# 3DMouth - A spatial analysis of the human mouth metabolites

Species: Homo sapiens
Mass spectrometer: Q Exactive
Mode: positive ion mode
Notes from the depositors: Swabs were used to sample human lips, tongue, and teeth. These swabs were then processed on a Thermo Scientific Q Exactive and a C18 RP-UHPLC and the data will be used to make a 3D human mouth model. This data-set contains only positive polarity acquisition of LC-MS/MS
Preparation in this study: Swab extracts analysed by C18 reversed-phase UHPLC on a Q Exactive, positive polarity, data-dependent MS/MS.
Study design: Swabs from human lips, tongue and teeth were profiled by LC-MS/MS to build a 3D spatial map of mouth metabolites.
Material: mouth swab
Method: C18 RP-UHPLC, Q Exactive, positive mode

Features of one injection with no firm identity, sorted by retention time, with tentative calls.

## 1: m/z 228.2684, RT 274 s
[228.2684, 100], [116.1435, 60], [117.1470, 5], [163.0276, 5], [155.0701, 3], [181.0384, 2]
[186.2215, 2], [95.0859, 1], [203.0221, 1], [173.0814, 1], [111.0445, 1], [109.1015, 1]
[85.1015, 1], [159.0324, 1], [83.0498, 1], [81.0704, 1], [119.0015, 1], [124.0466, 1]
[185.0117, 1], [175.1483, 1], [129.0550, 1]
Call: Ion formula C15H34N+; adduct and structure open. Class: Organonitrogen compounds. This scan alone may not settle the call.

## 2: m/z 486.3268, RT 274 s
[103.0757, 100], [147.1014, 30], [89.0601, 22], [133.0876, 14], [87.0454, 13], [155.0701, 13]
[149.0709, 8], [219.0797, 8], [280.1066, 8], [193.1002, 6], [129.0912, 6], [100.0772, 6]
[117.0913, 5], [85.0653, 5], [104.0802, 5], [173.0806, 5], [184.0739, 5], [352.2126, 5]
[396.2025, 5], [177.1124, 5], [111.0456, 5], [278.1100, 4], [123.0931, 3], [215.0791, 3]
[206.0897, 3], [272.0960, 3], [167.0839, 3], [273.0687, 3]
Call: [M+NH4]+ of C22H44O10; best candidate, uncertain: C=CCOCCOCCOCCOCCOCCOCCOCCOCCOCCOC. This scan alone may not settle the call.
Candidates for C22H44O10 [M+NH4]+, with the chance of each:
  C=CCOCCOCCOCCOCCOCCOCCOCCOCCOCCOC, p=56%
  not listed, p=44%

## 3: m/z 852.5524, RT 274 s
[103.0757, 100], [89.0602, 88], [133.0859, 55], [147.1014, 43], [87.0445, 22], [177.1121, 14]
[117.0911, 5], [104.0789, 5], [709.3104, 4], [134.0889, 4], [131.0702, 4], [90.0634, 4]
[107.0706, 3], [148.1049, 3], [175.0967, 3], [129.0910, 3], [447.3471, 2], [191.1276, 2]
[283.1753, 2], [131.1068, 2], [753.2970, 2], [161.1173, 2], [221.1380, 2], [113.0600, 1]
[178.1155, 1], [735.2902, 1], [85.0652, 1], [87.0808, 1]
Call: Fragments with one fitting formula: 89.0602 C4H9O2+, 87.0445 C4H7O2+. Often a marker: 89.0602 (polyethylene glycol unit); isomers are possible.

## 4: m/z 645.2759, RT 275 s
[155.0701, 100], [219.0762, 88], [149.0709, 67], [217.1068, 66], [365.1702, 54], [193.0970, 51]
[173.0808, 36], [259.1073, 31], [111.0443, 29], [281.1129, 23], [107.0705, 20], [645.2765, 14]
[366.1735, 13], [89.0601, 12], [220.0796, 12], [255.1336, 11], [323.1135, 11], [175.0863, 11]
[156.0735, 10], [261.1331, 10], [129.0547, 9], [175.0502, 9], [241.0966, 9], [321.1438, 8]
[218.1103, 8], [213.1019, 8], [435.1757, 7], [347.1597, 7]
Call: Fragments with one fitting formula: 107.0705 C4H11O3+, 89.0601 C4H9O2+.

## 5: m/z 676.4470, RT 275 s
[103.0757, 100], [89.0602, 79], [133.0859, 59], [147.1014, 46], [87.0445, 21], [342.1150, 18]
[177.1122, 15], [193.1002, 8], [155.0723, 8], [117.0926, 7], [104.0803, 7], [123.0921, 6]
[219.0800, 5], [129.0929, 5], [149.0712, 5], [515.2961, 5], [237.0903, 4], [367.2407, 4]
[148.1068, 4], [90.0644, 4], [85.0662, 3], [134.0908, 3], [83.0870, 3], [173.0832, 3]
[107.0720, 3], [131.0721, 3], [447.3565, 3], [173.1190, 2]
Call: C31H66NO14+; most likely C31H62O14 as [M+NH4]+. No structure assigned.

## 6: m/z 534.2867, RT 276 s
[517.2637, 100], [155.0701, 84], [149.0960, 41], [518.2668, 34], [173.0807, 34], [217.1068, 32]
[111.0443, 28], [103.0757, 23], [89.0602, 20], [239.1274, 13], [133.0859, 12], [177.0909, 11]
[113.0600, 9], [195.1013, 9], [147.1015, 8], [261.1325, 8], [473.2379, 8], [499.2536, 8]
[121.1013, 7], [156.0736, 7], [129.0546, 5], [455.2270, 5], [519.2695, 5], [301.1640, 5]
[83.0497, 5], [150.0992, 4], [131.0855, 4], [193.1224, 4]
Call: Precursor loses NH3 to 517.2637. Fragments with one fitting formula: 89.0602 C4H9O2+. Often a marker: 89.0602 (polyethylene glycol unit); isomers are possible.

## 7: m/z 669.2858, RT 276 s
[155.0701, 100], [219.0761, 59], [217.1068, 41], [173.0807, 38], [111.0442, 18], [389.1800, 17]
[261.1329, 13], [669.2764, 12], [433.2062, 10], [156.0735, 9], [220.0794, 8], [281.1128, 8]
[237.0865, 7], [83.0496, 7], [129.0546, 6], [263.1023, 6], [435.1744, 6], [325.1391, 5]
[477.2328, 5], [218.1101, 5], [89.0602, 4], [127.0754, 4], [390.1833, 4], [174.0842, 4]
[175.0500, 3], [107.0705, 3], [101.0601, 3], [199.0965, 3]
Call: Unassigned.

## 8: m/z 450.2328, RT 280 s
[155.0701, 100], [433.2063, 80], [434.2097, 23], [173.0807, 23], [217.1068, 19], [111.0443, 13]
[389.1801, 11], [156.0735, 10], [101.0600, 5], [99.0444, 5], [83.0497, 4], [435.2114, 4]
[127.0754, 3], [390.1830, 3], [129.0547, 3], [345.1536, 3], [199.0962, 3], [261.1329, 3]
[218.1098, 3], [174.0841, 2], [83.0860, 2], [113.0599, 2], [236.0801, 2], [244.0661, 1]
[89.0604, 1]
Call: Main product ions: 433.2063 C20H33O10+, 217.1068 C10H17O5+, 111.0443 C6H7O2+. Likely 1,4,7,14,17,20-hexaoxacyclohexacosane-8,13,21,26-tetrone, O=C1CCCCC(=O)OCCOCCOC(=O)CCCCC(=O)OCCOCCO1 (C20H32O10, [M+NH4]+). Class: Carboxylic acids and derivatives.
Candidates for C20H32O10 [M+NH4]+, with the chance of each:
  1,4,7,14,17,20-hexaoxacyclohexacosane-8,13,21,26-tetrone, O=C1CCCCC(=O)OCCOCCOC(=O)CCCCC(=O)OCCOCCO1, p=74%
  not listed, p=26%

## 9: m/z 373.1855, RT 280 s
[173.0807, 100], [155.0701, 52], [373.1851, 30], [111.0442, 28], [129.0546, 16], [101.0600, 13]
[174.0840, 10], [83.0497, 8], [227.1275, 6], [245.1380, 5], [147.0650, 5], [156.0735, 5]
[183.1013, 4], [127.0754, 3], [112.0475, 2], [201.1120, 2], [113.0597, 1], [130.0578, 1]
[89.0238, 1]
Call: Main product ions: 129.0546 C6H9O3+, 111.0442 C6H7O2+. C18H29O8+; most likely C18H28O8 as [M+H]+. No structure assigned.
Candidates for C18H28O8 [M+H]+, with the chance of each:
  O=C1CCCCC(=O)OCCOC(=O)CCCCC(=O)OCCCCO1 (in silico), p=12%
  O=C1CCCCC(=O)OCCCCOC(=O)CCC(=O)OCCCCO1 (in silico), p=3%
  not listed, p=85%

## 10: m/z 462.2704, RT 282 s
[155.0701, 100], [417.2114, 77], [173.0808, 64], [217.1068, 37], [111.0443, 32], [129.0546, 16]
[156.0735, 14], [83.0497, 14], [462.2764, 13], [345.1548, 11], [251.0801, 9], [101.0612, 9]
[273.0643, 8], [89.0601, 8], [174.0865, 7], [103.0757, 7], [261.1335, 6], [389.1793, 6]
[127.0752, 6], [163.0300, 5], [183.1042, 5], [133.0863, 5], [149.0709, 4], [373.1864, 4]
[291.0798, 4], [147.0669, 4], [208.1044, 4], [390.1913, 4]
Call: Tentative composition C22H40NO9+. The call may need more than this one scan.

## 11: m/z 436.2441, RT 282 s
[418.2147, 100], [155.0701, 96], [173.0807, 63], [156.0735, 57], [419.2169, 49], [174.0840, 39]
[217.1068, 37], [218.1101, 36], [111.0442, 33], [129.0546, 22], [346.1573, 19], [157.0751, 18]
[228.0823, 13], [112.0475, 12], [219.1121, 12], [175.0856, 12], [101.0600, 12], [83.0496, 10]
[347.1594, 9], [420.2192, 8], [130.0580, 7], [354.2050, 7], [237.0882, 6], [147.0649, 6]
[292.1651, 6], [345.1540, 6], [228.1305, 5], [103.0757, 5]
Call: Tentative composition C20H36NO9+. The selected precursor is its M+2 isotope peak.

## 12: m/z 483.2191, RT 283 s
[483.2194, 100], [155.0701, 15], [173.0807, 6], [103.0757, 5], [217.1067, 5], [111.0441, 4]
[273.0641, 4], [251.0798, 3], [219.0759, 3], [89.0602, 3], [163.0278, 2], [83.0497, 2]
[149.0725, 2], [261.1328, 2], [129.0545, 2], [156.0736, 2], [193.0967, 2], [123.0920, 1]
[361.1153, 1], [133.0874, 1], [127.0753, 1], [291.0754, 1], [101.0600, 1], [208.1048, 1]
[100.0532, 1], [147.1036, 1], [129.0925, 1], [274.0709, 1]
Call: C22H36NaO10+; most likely C22H36O10 as [M+Na]+. No structure assigned. Another ion of the same compound would help confirm this.

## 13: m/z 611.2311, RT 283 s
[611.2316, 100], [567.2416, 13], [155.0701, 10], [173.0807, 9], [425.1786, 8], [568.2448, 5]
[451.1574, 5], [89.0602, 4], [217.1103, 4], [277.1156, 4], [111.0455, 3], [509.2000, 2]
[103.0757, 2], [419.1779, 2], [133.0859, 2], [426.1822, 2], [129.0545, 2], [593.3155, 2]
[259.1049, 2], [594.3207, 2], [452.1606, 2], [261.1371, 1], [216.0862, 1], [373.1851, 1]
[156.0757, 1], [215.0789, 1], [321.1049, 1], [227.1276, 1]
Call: Precursor loses CO2 to 567.2416. Fragments with one fitting formula: 111.0455 C6H7O2+, 89.0602 C4H9O2+. Often a marker: 89.0602 (polyethylene glycol unit); isomers are possible.

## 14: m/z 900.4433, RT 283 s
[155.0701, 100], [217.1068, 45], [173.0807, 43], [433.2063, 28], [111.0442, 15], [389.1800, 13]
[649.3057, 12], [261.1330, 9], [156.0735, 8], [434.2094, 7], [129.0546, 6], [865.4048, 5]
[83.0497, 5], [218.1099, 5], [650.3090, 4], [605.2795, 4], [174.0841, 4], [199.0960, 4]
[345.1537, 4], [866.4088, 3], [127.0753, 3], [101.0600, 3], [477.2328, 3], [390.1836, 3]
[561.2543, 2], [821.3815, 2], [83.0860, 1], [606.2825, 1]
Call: Fragment formulas: 649.3057 C30H49O15+, 389.1800 C18H29O9+, 217.1068 C10H17O5+, 111.0442 C6H7O2+. C40H70NO21+; most likely C40H66O21 as [M+NH4]+. No structure assigned.

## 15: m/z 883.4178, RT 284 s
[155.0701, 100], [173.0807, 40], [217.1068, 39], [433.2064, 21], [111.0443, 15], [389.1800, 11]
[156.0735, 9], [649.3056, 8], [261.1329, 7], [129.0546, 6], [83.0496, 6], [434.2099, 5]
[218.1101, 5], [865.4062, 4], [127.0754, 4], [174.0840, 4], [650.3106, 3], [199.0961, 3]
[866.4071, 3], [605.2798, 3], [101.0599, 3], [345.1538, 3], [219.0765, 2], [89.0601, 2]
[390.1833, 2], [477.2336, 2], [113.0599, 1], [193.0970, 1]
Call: Assigned ions: 649.3056 C30H49O15+, 389.1800 C18H29O9+, 261.1329 C12H21O6+, 217.1068 C10H17O5+, 129.0546 C6H9O3+, 111.0443 C6H7O2+. Tentative composition C40H67O21+.

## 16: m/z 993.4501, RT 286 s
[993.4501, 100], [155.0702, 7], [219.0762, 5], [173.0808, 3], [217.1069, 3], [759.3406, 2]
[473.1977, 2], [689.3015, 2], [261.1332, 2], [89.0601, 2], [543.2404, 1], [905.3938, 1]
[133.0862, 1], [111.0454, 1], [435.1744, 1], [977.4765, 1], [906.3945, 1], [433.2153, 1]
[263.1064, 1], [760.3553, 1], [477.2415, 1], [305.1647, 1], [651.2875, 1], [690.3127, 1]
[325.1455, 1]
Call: C44H74NaO23+; most likely C44H74O23 as [M+Na]+. No structure assigned. Another ion of the same compound would help confirm this.

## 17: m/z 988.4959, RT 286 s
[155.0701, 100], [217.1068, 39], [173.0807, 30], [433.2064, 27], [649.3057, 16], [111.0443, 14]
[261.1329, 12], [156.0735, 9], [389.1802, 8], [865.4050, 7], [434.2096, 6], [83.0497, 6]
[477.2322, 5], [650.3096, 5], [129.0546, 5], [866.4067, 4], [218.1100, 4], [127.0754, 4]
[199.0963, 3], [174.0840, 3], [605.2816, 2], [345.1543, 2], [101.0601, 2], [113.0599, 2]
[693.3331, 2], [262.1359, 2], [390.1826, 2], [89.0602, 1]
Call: Fragments: 649.3057 C30H49O15+, 217.1068 C10H17O5+, 111.0443 C6H7O2+. C44H78NO23+; most likely C44H74O23 as [M+NH4]+. No structure assigned.

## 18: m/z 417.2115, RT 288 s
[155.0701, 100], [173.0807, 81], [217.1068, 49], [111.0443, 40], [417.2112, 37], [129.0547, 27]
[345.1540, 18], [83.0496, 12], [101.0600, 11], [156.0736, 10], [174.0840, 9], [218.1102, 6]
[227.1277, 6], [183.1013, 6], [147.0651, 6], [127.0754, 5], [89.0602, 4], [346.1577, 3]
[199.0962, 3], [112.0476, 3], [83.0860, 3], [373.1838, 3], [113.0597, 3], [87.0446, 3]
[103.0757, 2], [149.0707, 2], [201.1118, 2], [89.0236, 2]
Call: C20H33O9+; most likely C20H32O9 as [M+H]+. No structure assigned.
Candidates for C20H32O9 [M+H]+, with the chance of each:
  O=C1CCCCC(=O)OCCOCCOC(=O)CCCCC(=O)OCCCCO1 (in silico), p=12%
  CC1CCOC(=O)CCCCC(=O)OCCOCCOC(=O)CCCCC(=O)O1 (in silico), p=3%
  not listed, p=85%

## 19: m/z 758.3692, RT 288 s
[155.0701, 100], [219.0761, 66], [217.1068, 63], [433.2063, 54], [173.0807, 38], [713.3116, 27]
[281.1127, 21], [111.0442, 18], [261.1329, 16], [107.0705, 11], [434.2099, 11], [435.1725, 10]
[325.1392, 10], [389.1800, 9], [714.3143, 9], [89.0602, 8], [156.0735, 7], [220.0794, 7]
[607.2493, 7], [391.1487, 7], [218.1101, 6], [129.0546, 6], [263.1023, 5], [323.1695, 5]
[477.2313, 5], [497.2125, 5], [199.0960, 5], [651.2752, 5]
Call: Precursor loses C2H7N to 713.3116. Fragments with one fitting formula: 107.0705 C4H11O3+, 89.0602 C4H9O2+.
